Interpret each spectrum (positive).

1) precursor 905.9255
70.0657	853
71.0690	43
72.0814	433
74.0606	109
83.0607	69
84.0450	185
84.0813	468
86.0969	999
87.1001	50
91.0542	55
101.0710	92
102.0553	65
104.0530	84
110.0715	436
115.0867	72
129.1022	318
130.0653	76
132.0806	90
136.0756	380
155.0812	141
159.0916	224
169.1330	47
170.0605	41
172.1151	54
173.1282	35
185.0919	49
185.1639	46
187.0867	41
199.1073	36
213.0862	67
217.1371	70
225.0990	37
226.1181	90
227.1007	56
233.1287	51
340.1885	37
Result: By mass alone: 159.0916 C10H11N2+, 136.0756 C8H10NO+, 132.0806 C9H10N+, 130.0653 C9H8N+, 129.1022 C6H13N2O+, 115.0867 C5H11N2O+, 110.0715 C5H8N3+, 102.0553 C4H8NO2+, 101.0710 C4H9N2O+, 91.0542 C7H7+, 86.0969 C5H12N+, 84.0813 C5H10N+, 84.0450 C4H6NO+, 83.0607 C4H7N2+, 74.0606 C3H8NO+, 72.0814 C4H10N+, 70.0657 C4H8N+. No confident formula. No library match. RT 454 s.

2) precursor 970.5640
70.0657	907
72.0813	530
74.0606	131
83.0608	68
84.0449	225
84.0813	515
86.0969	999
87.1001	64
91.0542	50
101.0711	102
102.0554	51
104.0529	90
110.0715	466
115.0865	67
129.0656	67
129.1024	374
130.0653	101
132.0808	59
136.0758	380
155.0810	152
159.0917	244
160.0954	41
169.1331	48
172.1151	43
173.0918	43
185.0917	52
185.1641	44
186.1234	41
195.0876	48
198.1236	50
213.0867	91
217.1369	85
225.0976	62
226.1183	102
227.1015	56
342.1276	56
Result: By mass alone: 159.0917 C10H11N2+, 136.0758 C8H10NO+, 132.0808 C9H10N+, 130.0653 C9H8N+, 129.1024 C6H13N2O+, 129.0656 C5H9N2O2+, 115.0865 C5H11N2O+, 110.0715 C5H8N3+, 102.0554 C4H8NO2+, 101.0711 C4H9N2O+, 86.0969 C5H12N+, 84.0813 C5H10N+, 84.0449 C4H6NO+, 83.0608 C4H7N2+, 74.0606 C3H8NO+, 72.0813 C4H10N+, 70.0657 C4H8N+. No confident formula. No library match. RT 471 s.

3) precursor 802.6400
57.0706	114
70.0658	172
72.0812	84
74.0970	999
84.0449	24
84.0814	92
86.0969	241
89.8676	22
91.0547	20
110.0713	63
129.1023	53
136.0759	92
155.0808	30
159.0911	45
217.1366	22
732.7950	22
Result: By mass alone: 136.0759 C8H10NO+, 129.1023 C6H13N2O+, 110.0713 C5H8N3+, 86.0969 C5H12N+, 84.0814 C5H10N+, 74.0970 C4H12N+, 72.0812 C4H10N+, 70.0658 C4H8N+. No confident formula. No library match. RT 497 s.

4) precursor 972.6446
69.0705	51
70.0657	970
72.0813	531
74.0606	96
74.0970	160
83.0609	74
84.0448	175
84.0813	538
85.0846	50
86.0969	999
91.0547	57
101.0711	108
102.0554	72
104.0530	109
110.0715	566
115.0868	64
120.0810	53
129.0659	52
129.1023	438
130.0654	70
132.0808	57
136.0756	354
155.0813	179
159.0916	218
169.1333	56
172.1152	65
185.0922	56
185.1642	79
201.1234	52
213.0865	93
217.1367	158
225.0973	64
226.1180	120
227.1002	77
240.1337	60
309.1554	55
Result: By mass alone: 169.1333 C9H17N2O+, 159.0916 C10H11N2+, 155.0813 C7H11N2O2+, 136.0756 C8H10NO+, 132.0808 C9H10N+, 130.0654 C9H8N+, 129.1023 C6H13N2O+, 129.0659 C5H9N2O2+, 120.0810 C8H10N+, 115.0868 C5H11N2O+, 110.0715 C5H8N3+, 102.0554 C4H8NO2+, 101.0711 C4H9N2O+, 91.0547 C7H7+, 86.0969 C5H12N+, 84.0813 C5H10N+, 84.0448 C4H6NO+, 83.0609 C4H7N2+, 74.0970 C4H12N+, 74.0606 C3H8NO+, 72.0813 C4H10N+, 70.0657 C4H8N+, 69.0705 C5H9+. No confident formula. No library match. RT 432 s.

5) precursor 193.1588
69.0705	286	C5H9+
95.0860	95	C7H11+ (C6H10O lost)
97.0647	73	C6H9O+ (C7H12 lost)
109.1012	86	C8H13+ (C5H8O lost)
111.1171	51	C8H15+ (C5H6O lost)
116.9634	125
121.1021	87	C9H13+ (C4H8O lost)
123.0801	138	C8H11O+ (C5H10 lost)
135.1174	51	C10H15+ (C3H6O lost)
137.0961	958	C9H13O+ (C4H8 lost)
146.9736	68
148.9902	76
150.9319	61
156.0828	59
164.9841	773
175.1483	130	C13H19+ (H2O lost)
193.1585	999	precursor
Result: Likely formula C13H20O ([M+H]+, ion C13H21O+). RT 457 s.
Structure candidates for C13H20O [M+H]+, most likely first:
- beta-ionone, CC(=O)C=CC1=C(C)CCCC1(C)C (0.18)
- 3,5,5-trimethyl-6-(2-methylprop-1-enyl)cyclohex-3-en-1-one, CC(C)=CC1C(=O)CC(C)=CC1(C)C (0.04)
- none of these (0.78)

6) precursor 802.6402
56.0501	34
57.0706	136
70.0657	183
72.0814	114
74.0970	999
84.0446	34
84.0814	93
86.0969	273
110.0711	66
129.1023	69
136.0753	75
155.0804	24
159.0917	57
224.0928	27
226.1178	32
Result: By mass alone: 159.0917 C10H11N2+, 129.1023 C6H13N2O+, 110.0711 C5H8N3+, 86.0969 C5H12N+, 84.0814 C5H10N+, 74.0970 C4H12N+, 72.0814 C4H10N+, 70.0657 C4H8N+. No confident formula. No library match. RT 457 s.

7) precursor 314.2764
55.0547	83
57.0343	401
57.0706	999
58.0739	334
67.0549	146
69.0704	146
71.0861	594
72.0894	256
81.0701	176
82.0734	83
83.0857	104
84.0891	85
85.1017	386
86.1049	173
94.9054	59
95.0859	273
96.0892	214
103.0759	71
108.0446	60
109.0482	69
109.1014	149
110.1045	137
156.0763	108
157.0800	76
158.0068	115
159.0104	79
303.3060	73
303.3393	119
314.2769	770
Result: Tentatively the lipid MG 16:0 (C19H38O4, [M+H-H2O]+). What was isolated is the M+1 isotope of that ion. RT 437 s.

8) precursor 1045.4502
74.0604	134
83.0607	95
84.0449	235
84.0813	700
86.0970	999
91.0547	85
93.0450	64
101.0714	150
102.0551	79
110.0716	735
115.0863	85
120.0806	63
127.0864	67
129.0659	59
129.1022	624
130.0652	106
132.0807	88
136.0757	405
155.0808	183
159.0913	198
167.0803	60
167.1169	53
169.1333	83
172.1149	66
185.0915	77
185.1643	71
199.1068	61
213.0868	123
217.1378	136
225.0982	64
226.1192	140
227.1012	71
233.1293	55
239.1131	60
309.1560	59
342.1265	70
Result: By mass alone: 136.0757 C8H10NO+, 132.0807 C9H10N+, 130.0652 C9H8N+, 129.1022 C6H13N2O+, 129.0659 C5H9N2O2+, 127.0864 C6H11N2O+, 120.0806 C8H10N+, 115.0863 C5H11N2O+, 110.0716 C5H8N3+, 102.0551 C4H8NO2+, 101.0714 C4H9N2O+, 93.0450 C5H5N2+, 91.0547 C7H7+, 86.0970 C5H12N+, 84.0813 C5H10N+, 84.0449 C4H6NO+, 83.0607 C4H7N2+, 74.0604 C3H8NO+. No confident formula. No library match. RT 481 s.

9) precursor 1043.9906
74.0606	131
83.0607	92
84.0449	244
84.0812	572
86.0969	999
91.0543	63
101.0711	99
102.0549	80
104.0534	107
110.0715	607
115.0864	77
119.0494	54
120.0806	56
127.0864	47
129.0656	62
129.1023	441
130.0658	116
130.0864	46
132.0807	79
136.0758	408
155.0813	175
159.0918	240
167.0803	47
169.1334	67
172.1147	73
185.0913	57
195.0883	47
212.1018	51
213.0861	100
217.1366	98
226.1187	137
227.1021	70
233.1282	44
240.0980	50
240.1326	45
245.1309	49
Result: By mass alone: 169.1334 C9H17N2O+, 159.0918 C10H11N2+, 155.0813 C7H11N2O2+, 136.0758 C8H10NO+, 132.0807 C9H10N+, 130.0658 C9H8N+, 129.1023 C6H13N2O+, 129.0656 C5H9N2O2+, 120.0806 C8H10N+, 115.0864 C5H11N2O+, 110.0715 C5H8N3+, 102.0549 C4H8NO2+, 101.0711 C4H9N2O+, 91.0543 C7H7+, 86.0969 C5H12N+, 84.0812 C5H10N+, 84.0449 C4H6NO+, 83.0607 C4H7N2+, 74.0606 C3H8NO+. No confident formula. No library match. RT 445 s.

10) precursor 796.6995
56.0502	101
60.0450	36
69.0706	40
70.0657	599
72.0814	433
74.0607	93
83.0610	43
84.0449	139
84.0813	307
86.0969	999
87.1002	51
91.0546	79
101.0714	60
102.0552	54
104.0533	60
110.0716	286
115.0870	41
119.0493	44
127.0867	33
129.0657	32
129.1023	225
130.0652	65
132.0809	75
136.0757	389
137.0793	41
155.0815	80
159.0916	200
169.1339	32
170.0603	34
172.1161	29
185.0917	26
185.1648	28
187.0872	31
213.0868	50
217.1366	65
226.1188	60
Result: By mass alone: 159.0916 C10H11N2+, 155.0815 C7H11N2O2+, 136.0757 C8H10NO+, 132.0809 C9H10N+, 130.0652 C9H8N+, 129.1023 C6H13N2O+, 110.0716 C5H8N3+, 102.0552 C4H8NO2+, 101.0714 C4H9N2O+, 91.0546 C7H7+, 86.0969 C5H12N+, 84.0813 C5H10N+, 84.0449 C4H6NO+, 74.0607 C3H8NO+, 72.0814 C4H10N+, 70.0657 C4H8N+. No confident formula. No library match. RT 435 s.

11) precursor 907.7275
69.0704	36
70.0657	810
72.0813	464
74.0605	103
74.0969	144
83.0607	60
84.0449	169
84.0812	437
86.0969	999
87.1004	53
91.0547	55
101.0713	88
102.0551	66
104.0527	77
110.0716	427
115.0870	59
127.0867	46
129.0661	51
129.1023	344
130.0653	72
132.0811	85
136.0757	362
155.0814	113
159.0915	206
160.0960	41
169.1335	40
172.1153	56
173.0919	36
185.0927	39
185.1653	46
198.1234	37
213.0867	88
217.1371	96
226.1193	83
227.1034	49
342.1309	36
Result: By mass alone: 159.0915 C10H11N2+, 155.0814 C7H11N2O2+, 136.0757 C8H10NO+, 132.0811 C9H10N+, 130.0653 C9H8N+, 129.1023 C6H13N2O+, 129.0661 C5H9N2O2+, 115.0870 C5H11N2O+, 110.0716 C5H8N3+, 102.0551 C4H8NO2+, 101.0713 C4H9N2O+, 91.0547 C7H7+, 86.0969 C5H12N+, 84.0812 C5H10N+, 84.0449 C4H6NO+, 83.0607 C4H7N2+, 74.0969 C4H12N+, 74.0605 C3H8NO+, 72.0813 C4H10N+, 70.0657 C4H8N+. No confident formula. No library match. RT 449 s.

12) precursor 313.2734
55.0550	94	C4H7+
57.0342	340	C3H5O+
57.0705	999	C4H9+
67.0549	157	C5H7+
69.0705	201	C5H9+
71.0861	770	C5H11+
81.0704	238	C6H9+
83.0860	210	C6H11+
85.1017	450	C6H13+
89.0603	72
95.0859	376	C7H11+
97.0650	21
97.1017	110	C7H13+
103.0756	50	C5H11O2+
109.1015	165	C8H13+
111.1170	21
117.0910	20
123.1171	80	C9H15+
137.1324	28
220.9352	28
239.2370	31
257.2466	92
313.2733	511	precursor
Result: Probably MG 16:0, C19H38O4, as [M+H-H2O]+. RT 452 s.

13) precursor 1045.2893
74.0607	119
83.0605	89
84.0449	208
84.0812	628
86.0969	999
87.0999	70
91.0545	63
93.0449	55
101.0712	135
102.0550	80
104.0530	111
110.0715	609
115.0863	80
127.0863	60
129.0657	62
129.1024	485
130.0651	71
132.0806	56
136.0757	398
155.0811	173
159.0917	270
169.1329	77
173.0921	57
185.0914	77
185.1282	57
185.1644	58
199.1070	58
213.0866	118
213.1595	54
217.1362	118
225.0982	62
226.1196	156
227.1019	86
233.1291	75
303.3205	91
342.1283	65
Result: By mass alone: 173.0921 C7H13N2O3+, 159.0917 C10H11N2+, 136.0757 C8H10NO+, 132.0806 C9H10N+, 130.0651 C9H8N+, 129.1024 C6H13N2O+, 129.0657 C5H9N2O2+, 115.0863 C5H11N2O+, 110.0715 C5H8N3+, 102.0550 C4H8NO2+, 101.0712 C4H9N2O+, 93.0449 C5H5N2+, 91.0545 C7H7+, 86.0969 C5H12N+, 84.0812 C5H10N+, 84.0449 C4H6NO+, 83.0605 C4H7N2+. No confident formula. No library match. RT 444 s.

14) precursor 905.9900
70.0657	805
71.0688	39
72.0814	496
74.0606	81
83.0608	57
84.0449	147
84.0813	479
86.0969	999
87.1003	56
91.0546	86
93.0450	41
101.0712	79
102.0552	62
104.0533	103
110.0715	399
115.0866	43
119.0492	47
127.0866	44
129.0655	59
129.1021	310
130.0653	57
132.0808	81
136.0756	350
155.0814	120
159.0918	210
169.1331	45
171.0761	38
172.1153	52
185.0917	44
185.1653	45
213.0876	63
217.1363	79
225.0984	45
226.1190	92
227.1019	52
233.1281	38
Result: By mass alone: 159.0918 C10H11N2+, 155.0814 C7H11N2O2+, 136.0756 C8H10NO+, 132.0808 C9H10N+, 130.0653 C9H8N+, 129.1021 C6H13N2O+, 110.0715 C5H8N3+, 102.0552 C4H8NO2+, 101.0712 C4H9N2O+, 91.0546 C7H7+, 86.0969 C5H12N+, 84.0813 C5H10N+, 84.0449 C4H6NO+, 83.0608 C4H7N2+, 74.0606 C3H8NO+, 72.0814 C4H10N+, 70.0657 C4H8N+. No confident formula. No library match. RT 433 s.

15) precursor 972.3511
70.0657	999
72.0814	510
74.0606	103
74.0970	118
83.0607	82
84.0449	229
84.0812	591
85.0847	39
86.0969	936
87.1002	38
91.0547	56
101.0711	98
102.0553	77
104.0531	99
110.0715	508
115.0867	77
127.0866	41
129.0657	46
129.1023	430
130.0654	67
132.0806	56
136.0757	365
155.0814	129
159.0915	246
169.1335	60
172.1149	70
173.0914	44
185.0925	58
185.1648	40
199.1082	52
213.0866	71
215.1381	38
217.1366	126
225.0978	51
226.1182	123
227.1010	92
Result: By mass alone: 169.1335 C9H17N2O+, 159.0915 C10H11N2+, 155.0814 C7H11N2O2+, 136.0757 C8H10NO+, 132.0806 C9H10N+, 130.0654 C9H8N+, 129.1023 C6H13N2O+, 115.0867 C5H11N2O+, 110.0715 C5H8N3+, 102.0553 C4H8NO2+, 101.0711 C4H9N2O+, 91.0547 C7H7+, 86.0969 C5H12N+, 84.0812 C5H10N+, 84.0449 C4H6NO+, 83.0607 C4H7N2+, 74.0970 C4H12N+, 74.0606 C3H8NO+, 72.0814 C4H10N+, 70.0657 C4H8N+. No confident formula. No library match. RT 499 s.

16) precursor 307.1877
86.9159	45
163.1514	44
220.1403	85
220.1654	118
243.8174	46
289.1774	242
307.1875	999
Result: Tentative composition C16H28NaO4+. RT 496 s.

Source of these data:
Species: Synechococcus elongatus
Mass spectrometer: Q Exactive HF
Preparation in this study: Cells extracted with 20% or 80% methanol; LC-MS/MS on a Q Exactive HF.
Run details: strain: PCC 7942; extract: 20% methanol; genotype: cutA deletion
Study: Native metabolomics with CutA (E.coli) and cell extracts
